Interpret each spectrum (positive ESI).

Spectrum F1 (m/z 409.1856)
[93.070]=201 C7H9+
[107.086]=243 C8H11+
[109.065]=197 C7H9O+
[135.081]=207 C9H11O+
[145.101]=198
[173.096]=205
[199.112]=205 C14H15O+
[211.112]=189 C15H15O+ (loss of C6H14O7)
[215.107]=214 C14H15O2+ (loss of C7H14O6)
[225.128]=195 C16H17O+ (loss of C5H12O7)
[229.122]=210 C15H17O2+ (loss of C6H12O6)
[239.143]=204 C17H19O+ (loss of C4H10O7)
[257.154]=196 C17H21O2+ (loss of C4H8O6)
[271.133]=200 C17H19O3+ (loss of C4H10O5)
[281.154]=219 C19H21O2+ (loss of C2H8O6)
[285.115]=193
[285.149]=217 C18H21O3+ (loss of C3H8O5)
[299.129]=199 C18H19O4+ (loss of C3H10O4)
[299.165]=263 C19H23O3+ (loss of C2H6O5)
[313.114]=395
[327.159]=407 C20H23O4+ (loss of CH6O4)
[331.154]=197 C19H23O5+ (loss of C2H6O3)
[345.139]=1000
[373.164]=420
[377.168]=361
[391.137]=188
[391.179]=414
[392.178]=226
Interpretation: Ion C21H29O8+, likely [M+H]+ of C21H28O8; structure open. Observed at 5.9 min.

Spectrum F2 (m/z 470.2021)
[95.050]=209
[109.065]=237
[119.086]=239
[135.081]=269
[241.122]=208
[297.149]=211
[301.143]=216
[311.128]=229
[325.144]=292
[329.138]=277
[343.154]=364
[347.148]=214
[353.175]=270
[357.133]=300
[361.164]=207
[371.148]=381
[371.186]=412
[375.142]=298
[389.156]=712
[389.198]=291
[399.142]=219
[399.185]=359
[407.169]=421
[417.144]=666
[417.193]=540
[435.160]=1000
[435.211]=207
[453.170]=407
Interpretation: Ion C22H32NO10+, likely [M+NH4]+ of C22H28O10; structure open. Observed at 5.8 min.

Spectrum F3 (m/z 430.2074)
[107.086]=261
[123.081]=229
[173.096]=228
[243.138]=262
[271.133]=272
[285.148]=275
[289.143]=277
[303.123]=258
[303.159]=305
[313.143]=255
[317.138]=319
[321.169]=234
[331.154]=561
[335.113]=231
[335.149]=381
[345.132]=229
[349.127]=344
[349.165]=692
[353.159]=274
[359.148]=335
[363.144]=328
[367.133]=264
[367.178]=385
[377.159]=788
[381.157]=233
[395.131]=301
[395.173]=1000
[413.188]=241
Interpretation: Ion C20H32NO9+, likely [M+NH4]+ of C20H28O9; structure open. Observed at 5.9 min.

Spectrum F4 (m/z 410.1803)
[225.128]=152 C16H17O+ (loss of C4H11NO7)
[241.123]=183 C16H17O2+ (loss of C4H11NO6)
[255.138]=208 C17H19O2+ (loss of C3H9NO6)
[269.119]=195 C17H17O3+ (loss of C3H11NO5)
[269.153]=206
[283.133]=309 C18H19O3+ (loss of C2H9NO5)
[283.169]=176 C19H23O2+ (loss of CH5NO6)
[285.149]=173 C18H21O3+ (loss of C2H7NO5)
[287.128]=175 C17H19O4+ (loss of C3H9NO4)
[301.143]=309 C18H21O4+ (loss of C2H7NO4)
[311.128]=314 C19H19O4+ (loss of CH9NO4)
[311.165]=306
[315.123]=202 C18H19O5+ (loss of C2H9NO3)
[315.160]=160 C19H23O4+ (loss of CH5NO4)
[329.138]=563
[329.175]=392
[333.133]=182
[339.160]=180
[347.149]=595 C19H23O6+ (loss of CH5NO2)
[347.187]=188
[357.133]=467
[357.170]=412
[375.143]=1000
[375.182]=526
[392.171]=212 C20H26NO7+ (loss of H2O)
[393.154]=929 C20H25O8+ (loss of NH3)
[393.193]=228
[410.177]=197 precursor
Interpretation: The ion is C20H28NO8+. Observed at 5.8 min.

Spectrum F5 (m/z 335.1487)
[119.086]=344 C9H11+
[145.101]=371
[157.101]=369
[159.117]=436 C12H15+ (loss of C6H8O6)
[171.117]=318 C13H15+ (loss of C5H8O6)
[173.096]=349
[173.133]=299 C13H17+ (loss of C5H6O6)
[183.117]=265 C14H15+ (loss of C4H8O6)
[187.112]=303 C13H15O+ (loss of C5H8O5)
[197.132]=290 C15H17+ (loss of C3H6O6)
[201.091]=274 C13H13O2+ (loss of C5H10O4)
[211.112]=288 C15H15O+ (loss of C3H8O5)
[215.106]=310 C14H15O2+ (loss of C4H8O4)
[225.128]=278 C16H17O+ (loss of C2H6O5)
[229.123]=464 C15H17O2+ (loss of C3H6O4)
[243.138]=621 C16H19O2+ (loss of C2H4O4)
[253.123]=273 C17H17O2+ (loss of CH6O4)
[271.133]=689 C17H19O3+ (loss of CH2O2 + H2O)
[271.169]=442
[275.129]=278 C16H19O4+ (loss of C2H4O2)
[289.143]=822 C17H21O4+ (loss of CH2O2)
[289.179]=273
[299.128]=354 C18H19O4+ (loss of 2 H2O)
[299.164]=446
[303.897]=385
[317.138]=716 C18H21O5+ (loss of H2O)
[317.175]=680
[335.149]=1000 precursor
Interpretation: Ion C18H23O6+, likely [M+H]+ of C18H22O6; structure open. Observed at 6.1 min.

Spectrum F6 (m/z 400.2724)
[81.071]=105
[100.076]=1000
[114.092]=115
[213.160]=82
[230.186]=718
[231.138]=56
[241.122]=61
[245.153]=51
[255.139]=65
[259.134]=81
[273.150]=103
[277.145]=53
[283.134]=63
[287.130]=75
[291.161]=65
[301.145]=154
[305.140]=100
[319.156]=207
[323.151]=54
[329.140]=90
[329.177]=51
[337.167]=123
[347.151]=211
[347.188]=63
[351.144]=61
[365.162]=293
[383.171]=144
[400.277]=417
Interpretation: Low-mass fragments fit 114.092 C6H12NO+, 100.076 C5H10NO+, 81.071 C6H9+. Observed at 5.9 min.

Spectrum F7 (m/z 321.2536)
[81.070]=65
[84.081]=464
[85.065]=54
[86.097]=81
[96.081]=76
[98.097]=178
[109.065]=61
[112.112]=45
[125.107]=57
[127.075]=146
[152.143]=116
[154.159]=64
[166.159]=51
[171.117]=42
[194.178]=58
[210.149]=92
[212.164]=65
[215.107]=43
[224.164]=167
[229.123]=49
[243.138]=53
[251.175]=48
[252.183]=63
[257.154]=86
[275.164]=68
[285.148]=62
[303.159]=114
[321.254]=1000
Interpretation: Candidate ion formulas, none certain: C19H33N2O2+ (score 0.58, explains 78%). Assuming C19H33N2O2+: assigned ions: 251.175 C14H23N2O2+, 224.164 C13H22NO2+, 212.164 C12H22NO2+, 210.149 C12H20NO2+, 171.117 C13H15+, 166.159 C11H20N+, 154.159 C10H20N+, 152.143 C10H18N+, 127.075 C7H11O2+, 125.107 C7H13N2+, 112.112 C7H14N+, 109.065 C7H9O+, 98.097 C6H12N+, 96.081 C6H10N+, 86.097 C5H12N+, 85.065 C5H9O+, 84.081 C5H10N+, 81.070 C6H9+. Observed at 6.2 min.

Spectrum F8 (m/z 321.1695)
[107.086]=169 C8H11+
[119.086]=242 C9H11+
[121.065]=168 C8H9O+
[133.101]=188
[145.101]=245
[157.101]=268
[159.117]=240 C12H15+ (loss of C6H10O5)
[161.096]=168 C11H13O+ (loss of C7H12O4)
[171.117]=248 C13H15+ (loss of C5H10O5)
[173.096]=211
[173.132]=186 C13H17+ (loss of C5H8O5)
[175.112]=179 C12H15O+ (loss of C6H10O4)
[187.112]=221 C13H15O+ (loss of C5H10O4)
[201.091]=162
[201.127]=190 C14H17O+ (loss of C4H8O4)
[215.107]=232 C14H15O2+ (loss of C4H10O3)
[215.142]=202
[229.122]=255
[243.138]=209
[257.120]=189
[257.154]=380 C17H21O2+ (loss of CH2O2 + H2O)
[275.128]=279 C16H19O4+ (loss of C2H6O)
[275.165]=294 C17H23O3+ (loss of CH2O2)
[285.149]=261 C18H21O3+ (loss of 2 H2O)
[289.155]=169
[303.124]=247
[303.160]=522 C18H23O4+ (loss of H2O)
[321.171]=1000 precursor
Interpretation: Ion C18H25O5+, likely [M+H]+ of C18H24O5; structure open. Observed at 5.8 min.

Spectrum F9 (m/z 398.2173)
[229.122]=212
[243.138]=190
[257.118]=202
[257.154]=190 C17H21O2+ (loss of C3H11NO5)
[271.133]=289 C17H19O3+ (loss of C3H13NO4)
[271.170]=199 C18H23O2+ (loss of C2H9NO5)
[273.149]=152 C17H21O3+ (loss of C3H11NO4)
[275.128]=185
[285.149]=201 C18H21O3+ (loss of C2H11NO4)
[289.144]=303 C17H21O4+ (loss of C3H11NO3)
[299.128]=250 C18H19O4+ (loss of C2H13NO3)
[299.164]=323 C19H23O3+ (loss of CH9NO4)
[303.123]=226 C17H19O5+ (loss of C3H13NO2)
[303.160]=182 C18H23O4+ (loss of C2H9NO3)
[317.139]=544 C18H21O5+ (loss of C2H11NO2)
[317.175]=420 C19H25O4+ (loss of CH7NO3)
[319.154]=158 C18H23O5+ (loss of C2H9NO2)
[321.170]=155 C18H25O5+ (loss of C2H7NO2)
[327.159]=308 C20H23O4+ (loss of H9NO3)
[335.149]=607 C18H23O6+ (loss of C2H9NO)
[335.186]=188 C19H27O5+ (loss of CH5NO2)
[345.133]=438
[345.170]=618 C20H25O5+ (loss of 2 H2O + NH3)
[349.129]=183
[363.144]=1000
[363.182]=727 C20H27O6+ (loss of H2O + NH3)
[381.154]=675
[381.193]=271 C20H29O7+ (loss of NH3)
Interpretation: Ion C20H32NO7+, likely [M+NH4]+ of C20H28O7; structure open. Observed at 6.0 min.

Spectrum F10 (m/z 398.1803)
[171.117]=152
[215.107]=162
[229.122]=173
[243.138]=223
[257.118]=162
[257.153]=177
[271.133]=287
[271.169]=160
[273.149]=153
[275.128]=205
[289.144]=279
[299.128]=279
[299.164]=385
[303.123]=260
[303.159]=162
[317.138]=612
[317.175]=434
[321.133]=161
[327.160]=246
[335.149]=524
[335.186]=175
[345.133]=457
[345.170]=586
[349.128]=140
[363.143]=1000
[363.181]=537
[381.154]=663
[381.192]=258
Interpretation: Ion C19H28NO8+, likely [M+NH4]+ of C19H24O8; structure open. Observed at 6.0 min.

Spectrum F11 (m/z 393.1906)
[107.086]=431 C8H11+
[109.065]=515 C7H9O+
[119.086]=524 C9H11+
[135.080]=436 C9H11O+
[145.101]=433
[157.101]=509
[161.097]=432 C11H13O+
[171.117]=617 C13H15+
[173.096]=444
[183.117]=458 C14H15+
[199.112]=432 C14H15O+ (loss of C7H14O6)
[213.127]=460 C15H17O+ (loss of C6H12O6)
[241.122]=569 C16H17O2+ (loss of C5H12O5)
[255.138]=623 C17H19O2+ (loss of C4H10O5)
[269.119]=591
[269.151]=477
[283.170]=473 C19H23O2+ (loss of C2H6O5)
[287.128]=449 C17H19O4+ (loss of C4H10O3)
[301.144]=564 C18H21O4+ (loss of C3H8O3)
[311.128]=496 C19H19O4+ (loss of C2H10O3)
[311.164]=523 C20H23O3+ (loss of CH6O4)
[329.139]=700 C19H21O5+ (loss of C2H8O2)
[329.175]=926 C20H25O4+ (loss of CH2O2 + H2O)
[347.149]=522
[357.170]=886 C21H25O5+ (loss of 2 H2O)
[375.143]=710
[375.181]=1000 C21H27O6+ (loss of H2O)
[393.193]=760 precursor
Interpretation: Ion C21H29O7+, likely [M+H]+ of C21H28O7; structure open. Observed at 6.1 min.

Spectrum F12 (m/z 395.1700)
[93.070]=438 C7H9+
[107.086]=372 C8H11+
[109.065]=356 C7H9O+
[119.086]=341 C9H11+
[123.081]=362 C8H11O+
[157.101]=333
[171.117]=353 C13H15+
[173.096]=357
[229.122]=419 C15H17O2+ (loss of C5H10O6)
[243.138]=374 C16H19O2+ (loss of C4H8O6)
[257.117]=339
[257.154]=334 C17H21O2+ (loss of C3H6O6)
[267.138]=360 C18H19O2+ (loss of C2H8O6)
[271.133]=455 C17H19O3+ (loss of C3H8O5)
[285.149]=555 C18H21O3+ (loss of C2H6O5)
[289.144]=353 C17H21O4+ (loss of C3H6O4)
[299.128]=323
[303.159]=406 C18H23O4+ (loss of C2H4O4)
[313.144]=751 C19H21O4+ (loss of CH6O4)
[317.138]=399 C18H21O5+ (loss of C2H6O3)
[331.154]=959 C19H23O5+ (loss of CH2O2 + H2O)
[341.138]=394 C20H21O5+ (loss of 3 H2O)
[349.165]=401 C19H25O6+ (loss of CH2O2)
[359.149]=730 C20H23O6+ (loss of 2 H2O)
[360.151]=393
[377.159]=1000
[378.158]=344
[395.171]=805 precursor
Interpretation: Ion C20H27O8+, likely [M+H]+ of C20H26O8; structure open. Observed at 5.9 min.

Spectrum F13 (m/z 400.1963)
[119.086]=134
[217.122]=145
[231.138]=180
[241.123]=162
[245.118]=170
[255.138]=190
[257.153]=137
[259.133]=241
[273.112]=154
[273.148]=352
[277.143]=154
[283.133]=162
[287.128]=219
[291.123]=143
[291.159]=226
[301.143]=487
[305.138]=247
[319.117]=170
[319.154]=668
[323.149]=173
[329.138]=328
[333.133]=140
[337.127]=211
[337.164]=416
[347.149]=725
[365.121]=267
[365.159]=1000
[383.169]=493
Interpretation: Ion C19H30NO8+, likely [M+NH4]+ of C19H26O8; structure open. Observed at 5.6 min.

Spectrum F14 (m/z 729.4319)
[91.055]=33 C7H7+
[95.050]=29 C6H7O+
[105.071]=21
[107.086]=89 C8H11+
[108.082]=24
[109.065]=25
[117.070]=33 C9H9+
[119.086]=25
[120.081]=18
[124.112]=716 C8H14N+
[133.101]=21
[135.081]=679 C9H11O+
[135.104]=21
[148.112]=33 C10H14N+
[150.128]=330 C10H16N+
[161.096]=19
[162.128]=147 C11H16N+
[163.135]=62
[176.144]=57 C12H18N+
[216.174]=25
[230.190]=75 C16H24N+
[258.185]=275 C17H24NO+
[276.196]=293 C17H26NO2+
[497.339]=31 C30H45N2O4+
[693.409]=20
[711.424]=109 C40H59N2O9+ (loss of H2O)
[711.539]=20
[729.432]=1000 precursor
Interpretation: Tentative composition C40H61N2O10+. Observed at 5.9 min.

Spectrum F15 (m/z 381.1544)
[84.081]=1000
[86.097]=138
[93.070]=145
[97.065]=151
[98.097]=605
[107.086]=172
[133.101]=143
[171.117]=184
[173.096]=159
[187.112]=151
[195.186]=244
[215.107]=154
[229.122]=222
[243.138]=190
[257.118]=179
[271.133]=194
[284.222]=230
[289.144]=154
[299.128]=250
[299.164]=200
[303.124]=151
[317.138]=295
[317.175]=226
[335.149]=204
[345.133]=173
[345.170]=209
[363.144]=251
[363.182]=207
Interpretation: Neutral losses: CH2O2 to 335.149, CH2O2 + H2O to 317.138. Low-mass fragments fit 171.117 C13H15+, 107.086 C8H11+, 98.097 C6H12N+, 97.065 C6H9O+, 93.070 C7H9+, 86.097 C5H12N+, 84.081 C5H10N+. Often a marker: 84.081 (lysine or pipecolate immonium); isomers are possible. Observed at 5.7 min.

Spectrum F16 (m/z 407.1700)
[107.086]=226 C8H11+
[109.065]=240 C7H9O+
[119.086]=227 C9H11+
[145.101]=271
[157.101]=288
[159.080]=251 C11H11O+
[171.117]=234 C13H15+
[173.096]=257
[237.128]=239 C17H17O+ (loss of C4H10O7)
[241.122]=319 C16H17O2+ (loss of C5H10O6)
[255.137]=307
[269.154]=292 C18H21O2+ (loss of C3H6O6)
[283.133]=424 C18H19O3+ (loss of C3H8O5)
[297.149]=477 C19H21O3+ (loss of C2H6O5)
[301.144]=264 C18H21O4+ (loss of C3H6O4)
[315.160]=342 C19H23O4+ (loss of C2H4O4)
[325.144]=322 C20H21O4+ (loss of CH6O4)
[325.180]=246
[329.140]=299 C19H21O5+ (loss of C2H6O3)
[343.155]=589 C20H23O5+ (loss of CH2O2 + H2O)
[343.192]=270
[353.176]=229
[361.166]=348 C20H25O6+ (loss of CH2O2)
[371.146]=428
[371.192]=232
[389.157]=703
[389.199]=258
[407.170]=1000 precursor
Interpretation: Ion C21H27O8+, likely [M+H]+ of C21H26O8; structure open. Observed at 5.8 min.

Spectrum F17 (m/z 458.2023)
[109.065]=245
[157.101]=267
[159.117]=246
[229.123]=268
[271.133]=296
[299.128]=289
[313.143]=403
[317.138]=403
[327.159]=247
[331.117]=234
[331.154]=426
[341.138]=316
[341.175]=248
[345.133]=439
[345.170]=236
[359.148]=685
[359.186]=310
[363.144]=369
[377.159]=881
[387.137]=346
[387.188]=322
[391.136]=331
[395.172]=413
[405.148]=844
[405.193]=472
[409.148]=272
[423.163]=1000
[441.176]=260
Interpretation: Ion C21H32NO10+, likely [M+NH4]+ of C21H28O10; structure open. Observed at 5.6 min.

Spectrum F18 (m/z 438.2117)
[107.086]=161 C8H11+
[119.086]=146 C9H11+
[157.101]=140
[171.116]=143 C13H15+
[255.138]=140 C17H19O2+ (loss of C5H13NO6)
[269.154]=189 C18H21O2+ (loss of C4H11NO6)
[293.154]=167 C20H21O2+ (loss of C2H11NO6)
[297.149]=217 C19H21O3+ (loss of C3H11NO5)
[311.165]=268 C20H23O3+ (loss of C2H9NO5)
[315.159]=158 C19H23O4+ (loss of C3H9NO4)
[325.144]=161 C20H21O4+ (loss of C2H11NO4)
[329.138]=166 C19H21O5+ (loss of C3H11NO3)
[329.176]=211 C20H25O4+ (loss of C2H7NO4)
[339.160]=379 C21H23O4+ (loss of CH9NO4)
[339.196]=159
[343.155]=191 C20H23O5+ (loss of C2H9NO3)
[357.133]=195
[357.170]=616 C21H25O5+ (loss of CH7NO3)
[361.166]=186 C20H25O6+ (loss of C2H7NO2)
[367.154]=210 C22H23O5+ (loss of H9NO3)
[375.137]=152
[375.182]=418 C21H27O6+ (loss of CH5NO2)
[385.164]=616
[385.208]=197
[403.137]=212
[403.178]=1000
[421.189]=622
[438.214]=153 precursor
Interpretation: Ion C22H32NO8+, likely [M+NH4]+ of C22H28O8; structure open. Observed at 6.2 min.

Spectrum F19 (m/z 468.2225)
[95.050]=223 C6H7O+
[107.086]=244 C8H11+
[109.102]=212 C8H13+
[119.086]=222 C9H11+
[123.081]=230 C8H11O+
[135.080]=217 C9H11O+
[161.096]=230 C11H13O+
[187.112]=221 C13H15O+
[313.143]=219
[323.164]=257 C21H23O3+ (loss of C2H11NO6)
[327.159]=291 C20H23O4+ (loss of C3H11NO5)
[341.138]=238
[341.175]=337 C21H25O4+ (loss of C2H9NO5)
[345.169]=218
[351.159]=275 C22H23O4+ (loss of CH11NO5)
[355.155]=257 C21H23O5+ (loss of C2H11NO4)
[369.170]=544 C22H25O5+ (loss of CH9NO4)
[373.165]=332 C21H25O6+ (loss of C2H9NO3)
[387.134]=260
[387.182]=653 C22H27O6+ (loss of CH7NO3)
[397.161]=303
[405.144]=319
[405.199]=310 C18H31NO9+•
[415.173]=609
[415.215]=215
[433.141]=239
[433.190]=1000
[451.203]=509
Interpretation: The ion is C23H34NO9+. Observed at 6.1 min.

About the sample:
Source given for the study: environmental samples
Acquired on: Q Exactive
Preparation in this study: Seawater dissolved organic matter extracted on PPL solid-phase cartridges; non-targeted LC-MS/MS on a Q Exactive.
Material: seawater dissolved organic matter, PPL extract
Extract: PPL solid-phase extraction
Setting: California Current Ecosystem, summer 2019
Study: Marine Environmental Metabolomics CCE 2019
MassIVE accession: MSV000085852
